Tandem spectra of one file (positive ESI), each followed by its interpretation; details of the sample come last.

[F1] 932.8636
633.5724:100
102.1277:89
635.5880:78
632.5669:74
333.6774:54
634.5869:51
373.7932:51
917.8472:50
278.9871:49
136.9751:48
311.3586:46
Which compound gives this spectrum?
Ion formula probably C59H114NO6+. Elutes at 791 s. CE 21.

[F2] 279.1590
149.0232:100 C8H5O3+ (loss of C8H18O)
167.0339:34 C8H7O4+ (loss of C8H16)
71.0855:8 C5H11+
57.0699:7 C4H9+
279.1588:5 C16H23O4+ (precursor)
Best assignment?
Tentatively MEHP, CCCCC(CC)COC(=O)c1ccccc1C(=O)O (C16H22O4, [M+H]+). Likely class: Benzene and substituted derivatives. Estimated probability 0.67. Elutes at 792 s. CE 21.
Structure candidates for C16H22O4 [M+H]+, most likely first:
- MEHP, CCCCC(CC)COC(=O)c1ccccc1C(=O)O, p=67%
- Octyl hydrogen phthalate, CCCCCCCCOC(=O)c1ccccc1C(=O)O, p=4%
- something else, p=29%

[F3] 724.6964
370.3549:100
369.3512:94 C27H45+
102.1278:29
93.0433:8
528.3173:8
438.6789:7
Best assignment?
Ion formula probably C49H90NO2+. Likely class: Steroids and steroid derivatives. Estimated probability 0.72. Elutes at 793 s. CE 21.

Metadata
Source: Homo sapiens; human cytomegalovirus
Instrument: Thermo Orbitrap Exploris 240
Strain: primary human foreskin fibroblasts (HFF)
Time: 72 hours post infection
Treatment: HCMV infection with vehicle (water)
Method: positive mode, reversed phase C18
Material: cultured primary fibroblast cells
This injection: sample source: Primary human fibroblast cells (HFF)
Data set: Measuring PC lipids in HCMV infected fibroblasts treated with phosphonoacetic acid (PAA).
